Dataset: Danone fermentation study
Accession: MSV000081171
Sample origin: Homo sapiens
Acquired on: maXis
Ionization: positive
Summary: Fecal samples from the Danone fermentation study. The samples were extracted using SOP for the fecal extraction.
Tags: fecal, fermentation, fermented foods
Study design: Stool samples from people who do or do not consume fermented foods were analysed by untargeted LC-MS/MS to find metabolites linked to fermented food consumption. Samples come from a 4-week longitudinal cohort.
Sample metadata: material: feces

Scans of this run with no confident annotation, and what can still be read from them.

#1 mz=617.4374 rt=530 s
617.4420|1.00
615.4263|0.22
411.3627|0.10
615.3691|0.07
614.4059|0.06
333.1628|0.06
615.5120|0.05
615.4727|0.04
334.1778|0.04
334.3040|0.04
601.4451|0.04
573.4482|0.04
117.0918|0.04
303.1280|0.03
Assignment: Ion formula probably C35H62NaO7+. A better scan would help confirm this.

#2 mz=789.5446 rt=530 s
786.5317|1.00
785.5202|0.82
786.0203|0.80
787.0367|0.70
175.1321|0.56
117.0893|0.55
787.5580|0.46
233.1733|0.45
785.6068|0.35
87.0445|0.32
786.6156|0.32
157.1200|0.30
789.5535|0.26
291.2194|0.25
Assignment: Small ions: 87.0445 C4H7O2+.

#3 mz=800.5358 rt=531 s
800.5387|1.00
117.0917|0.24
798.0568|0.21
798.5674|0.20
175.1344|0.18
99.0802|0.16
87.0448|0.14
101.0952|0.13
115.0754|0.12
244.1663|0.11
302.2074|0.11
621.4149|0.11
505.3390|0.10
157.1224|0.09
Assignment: Small ions: 157.1224 C9H17O2+, 117.0917 C6H13O2+, 115.0754 C6H11O2+, 87.0448 C4H7O2+.

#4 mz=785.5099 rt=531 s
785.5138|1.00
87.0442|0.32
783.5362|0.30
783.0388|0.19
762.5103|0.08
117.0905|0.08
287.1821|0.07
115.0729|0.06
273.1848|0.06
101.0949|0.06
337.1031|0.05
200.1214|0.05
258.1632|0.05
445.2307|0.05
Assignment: Small ions: 87.0442 C4H7O2+.

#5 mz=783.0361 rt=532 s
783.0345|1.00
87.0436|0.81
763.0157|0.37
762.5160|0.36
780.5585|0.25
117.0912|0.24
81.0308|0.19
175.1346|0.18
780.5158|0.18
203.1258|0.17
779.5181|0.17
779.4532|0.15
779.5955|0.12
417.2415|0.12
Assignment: Small ions: 117.0912 C6H13O2+, 87.0436 C4H7O2+.

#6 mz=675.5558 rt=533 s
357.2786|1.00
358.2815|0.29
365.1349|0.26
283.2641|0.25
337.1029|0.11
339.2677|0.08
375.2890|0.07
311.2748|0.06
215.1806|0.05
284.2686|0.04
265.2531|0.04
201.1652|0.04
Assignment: Ion formula probably C42H75O6+. A better scan would help confirm this. Confidence 0.73.
Structure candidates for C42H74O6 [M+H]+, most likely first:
  CCCCCCC(O)CCCCCCCCCCC(=O)OC1CCC2(C)C(CCC3C2CC(O)C2(C)C(C(C)CCC(=O)O)CCC32)C1 (in silico) 0.06
  CCCCCCC(O)CCCCCCCCCCC(=O)OC1CCC2(C)C(C1)CC(O)C1C2CCC2(C)C(C(C)CCC(=O)O)CCC12 (in silico) 0.04
  something else 0.90
Fragment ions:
  265.2531 C18H33O+
  283.2641 C18H35O2+
  339.2677 C24H35O+
  357.2786 C24H37O2+
  375.2890 C24H39O3+

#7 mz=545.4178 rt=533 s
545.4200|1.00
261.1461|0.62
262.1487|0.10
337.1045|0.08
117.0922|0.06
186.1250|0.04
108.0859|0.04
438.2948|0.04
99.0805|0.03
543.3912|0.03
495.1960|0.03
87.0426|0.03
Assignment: Ion formula probably C34H57O5+. A better scan would help confirm this.

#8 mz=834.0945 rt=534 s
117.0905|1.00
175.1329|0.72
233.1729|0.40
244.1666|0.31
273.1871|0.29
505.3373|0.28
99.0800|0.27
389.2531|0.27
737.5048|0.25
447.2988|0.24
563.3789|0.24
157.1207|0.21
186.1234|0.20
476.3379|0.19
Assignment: Not annotated.

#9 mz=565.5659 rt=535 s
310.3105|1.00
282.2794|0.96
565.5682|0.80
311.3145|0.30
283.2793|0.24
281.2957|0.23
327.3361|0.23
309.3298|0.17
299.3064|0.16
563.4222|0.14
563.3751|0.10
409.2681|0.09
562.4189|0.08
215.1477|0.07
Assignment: [M+H]+ of C36H72N2O2; probably N-[2-(hexadecanoylamino)ethyl]octadecanamide, CCCCCCCCCCCCCCCCCC(=O)NCCNC(=O)CCCCCCCCCCCCCCC or a near isomer. Class: Fatty Acyls. A better scan would help confirm this. Confidence 0.74.
Structure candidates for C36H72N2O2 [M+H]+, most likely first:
  N-[2-(hexadecanoylamino)ethyl]octadecanamide, CCCCCCCCCCCCCCCCCC(=O)NCCNC(=O)CCCCCCCCCCCCCCC 0.74
  something else 0.26
Fragment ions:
  281.2957 C18H37N2+
  282.2794 C18H36NO+
  299.3064 C18H39N2O+
  310.3105 C20H40NO+
  327.3361 C20H43N2O+
  565.5682 C36H73N2O2+ precursor

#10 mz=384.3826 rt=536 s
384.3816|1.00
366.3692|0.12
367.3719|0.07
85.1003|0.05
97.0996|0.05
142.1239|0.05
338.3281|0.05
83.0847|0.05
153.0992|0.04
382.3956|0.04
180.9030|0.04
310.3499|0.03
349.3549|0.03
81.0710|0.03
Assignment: Ion formula probably C24H50NO2+.

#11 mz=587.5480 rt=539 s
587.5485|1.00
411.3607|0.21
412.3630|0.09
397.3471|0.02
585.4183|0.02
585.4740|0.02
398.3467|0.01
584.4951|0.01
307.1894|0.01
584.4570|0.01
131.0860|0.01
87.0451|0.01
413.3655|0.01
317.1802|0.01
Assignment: Ion formula probably C36H72N2NaO2+. This ion alone may not settle the call.

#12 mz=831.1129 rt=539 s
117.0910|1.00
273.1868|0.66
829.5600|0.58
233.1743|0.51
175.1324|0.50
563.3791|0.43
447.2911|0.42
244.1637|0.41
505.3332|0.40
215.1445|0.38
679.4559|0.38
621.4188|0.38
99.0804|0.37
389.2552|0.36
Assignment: Small ions: 117.0910 C6H13O2+, 99.0804 C6H11O+.

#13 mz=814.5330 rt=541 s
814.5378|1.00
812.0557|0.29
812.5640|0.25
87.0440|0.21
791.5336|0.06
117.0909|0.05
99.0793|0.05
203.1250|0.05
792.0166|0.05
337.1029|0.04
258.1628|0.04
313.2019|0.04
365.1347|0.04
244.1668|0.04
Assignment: Small ions: 117.0909 C6H13O2+, 87.0440 C4H7O2+.

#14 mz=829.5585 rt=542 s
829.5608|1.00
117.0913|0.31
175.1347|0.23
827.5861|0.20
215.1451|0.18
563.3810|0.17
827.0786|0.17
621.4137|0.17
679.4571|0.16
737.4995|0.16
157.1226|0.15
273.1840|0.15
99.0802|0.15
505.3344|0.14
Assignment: Small ions: 157.1226 C9H17O2+, 117.0913 C6H13O2+.

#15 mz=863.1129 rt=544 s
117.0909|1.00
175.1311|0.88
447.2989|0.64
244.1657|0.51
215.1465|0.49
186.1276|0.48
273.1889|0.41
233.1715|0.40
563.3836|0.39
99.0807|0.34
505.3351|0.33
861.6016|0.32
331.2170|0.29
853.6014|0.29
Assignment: Small ions: 99.0807 C6H11O+.

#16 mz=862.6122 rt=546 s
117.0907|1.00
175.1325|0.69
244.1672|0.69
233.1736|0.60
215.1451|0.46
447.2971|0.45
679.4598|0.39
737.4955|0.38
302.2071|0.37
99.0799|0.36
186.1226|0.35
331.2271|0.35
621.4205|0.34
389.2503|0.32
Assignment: Unassigned.

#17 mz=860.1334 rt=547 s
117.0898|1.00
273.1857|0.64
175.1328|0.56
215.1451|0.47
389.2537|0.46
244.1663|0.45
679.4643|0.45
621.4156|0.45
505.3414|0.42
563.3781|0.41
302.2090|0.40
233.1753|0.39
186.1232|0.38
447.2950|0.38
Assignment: No annotation.

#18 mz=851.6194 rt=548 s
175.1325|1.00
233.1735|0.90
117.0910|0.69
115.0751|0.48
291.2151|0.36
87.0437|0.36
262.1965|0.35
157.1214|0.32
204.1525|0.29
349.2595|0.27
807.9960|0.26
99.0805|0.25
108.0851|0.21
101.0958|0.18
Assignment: Small ions: 117.0910 C6H13O2+, 99.0805 C6H11O+, 87.0437 C4H7O2+.

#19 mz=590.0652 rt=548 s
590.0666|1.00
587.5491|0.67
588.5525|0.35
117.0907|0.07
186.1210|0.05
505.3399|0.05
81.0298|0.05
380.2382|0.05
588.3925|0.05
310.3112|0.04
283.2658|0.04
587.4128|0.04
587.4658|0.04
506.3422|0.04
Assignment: Reads as inorganic or metal-containing ion. Confidence 0.80.

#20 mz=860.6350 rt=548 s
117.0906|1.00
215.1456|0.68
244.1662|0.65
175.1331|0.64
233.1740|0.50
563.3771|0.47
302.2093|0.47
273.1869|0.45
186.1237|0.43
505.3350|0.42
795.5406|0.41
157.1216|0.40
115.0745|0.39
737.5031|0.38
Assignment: Unknown.

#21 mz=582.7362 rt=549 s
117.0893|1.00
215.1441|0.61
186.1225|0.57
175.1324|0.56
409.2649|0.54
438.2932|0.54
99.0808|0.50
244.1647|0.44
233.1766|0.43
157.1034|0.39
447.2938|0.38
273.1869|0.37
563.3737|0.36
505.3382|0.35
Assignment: Small ions: 99.0808 C6H11O+.

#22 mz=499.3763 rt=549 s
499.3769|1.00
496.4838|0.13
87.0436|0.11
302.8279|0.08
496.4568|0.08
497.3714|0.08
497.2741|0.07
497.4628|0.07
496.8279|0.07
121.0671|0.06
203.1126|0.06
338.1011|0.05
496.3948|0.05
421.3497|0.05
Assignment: Ion formula probably C30H52NaO4+. A better scan would help confirm this.

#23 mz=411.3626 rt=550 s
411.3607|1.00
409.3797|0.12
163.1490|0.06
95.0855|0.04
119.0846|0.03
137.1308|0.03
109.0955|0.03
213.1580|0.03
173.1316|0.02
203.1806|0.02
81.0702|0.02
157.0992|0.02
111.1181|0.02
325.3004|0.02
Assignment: Composition C29H47O+; not identified further. A better scan would help confirm this.

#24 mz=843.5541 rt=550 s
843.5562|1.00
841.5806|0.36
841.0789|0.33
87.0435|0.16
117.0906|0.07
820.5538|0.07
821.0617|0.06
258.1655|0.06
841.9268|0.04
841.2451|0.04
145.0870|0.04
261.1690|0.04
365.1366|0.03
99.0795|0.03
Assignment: Small ions: 87.0435 C4H7O2+.

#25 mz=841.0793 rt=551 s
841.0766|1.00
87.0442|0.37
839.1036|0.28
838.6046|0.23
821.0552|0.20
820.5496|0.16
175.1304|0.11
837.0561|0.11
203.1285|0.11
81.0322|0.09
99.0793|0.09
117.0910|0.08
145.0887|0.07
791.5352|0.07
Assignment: Small ions: 117.0910 C6H13O2+, 87.0442 C4H7O2+.

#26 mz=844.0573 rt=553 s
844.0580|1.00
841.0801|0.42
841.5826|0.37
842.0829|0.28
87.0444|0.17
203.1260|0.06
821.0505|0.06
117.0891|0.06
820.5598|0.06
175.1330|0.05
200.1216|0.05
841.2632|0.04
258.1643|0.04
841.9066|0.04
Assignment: Small ions: 87.0444 C4H7O2+.

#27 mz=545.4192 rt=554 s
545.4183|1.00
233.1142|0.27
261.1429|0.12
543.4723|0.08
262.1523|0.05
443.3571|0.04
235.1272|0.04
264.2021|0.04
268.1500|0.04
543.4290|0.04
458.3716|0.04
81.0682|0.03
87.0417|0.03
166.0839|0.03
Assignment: Ion formula probably C34H57O5+. A better scan would help confirm this.

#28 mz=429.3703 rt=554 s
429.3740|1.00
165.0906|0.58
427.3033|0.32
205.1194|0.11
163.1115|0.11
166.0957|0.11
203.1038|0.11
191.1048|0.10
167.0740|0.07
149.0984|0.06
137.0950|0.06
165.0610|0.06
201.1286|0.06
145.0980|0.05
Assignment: Composition C29H49O2+; not identified further. A better scan would help confirm this.

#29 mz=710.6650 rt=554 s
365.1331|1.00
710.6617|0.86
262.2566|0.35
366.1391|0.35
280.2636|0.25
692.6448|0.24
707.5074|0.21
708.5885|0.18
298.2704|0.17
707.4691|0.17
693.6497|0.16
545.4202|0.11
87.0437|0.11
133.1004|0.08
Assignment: Ion formula probably C44H88NO5+.
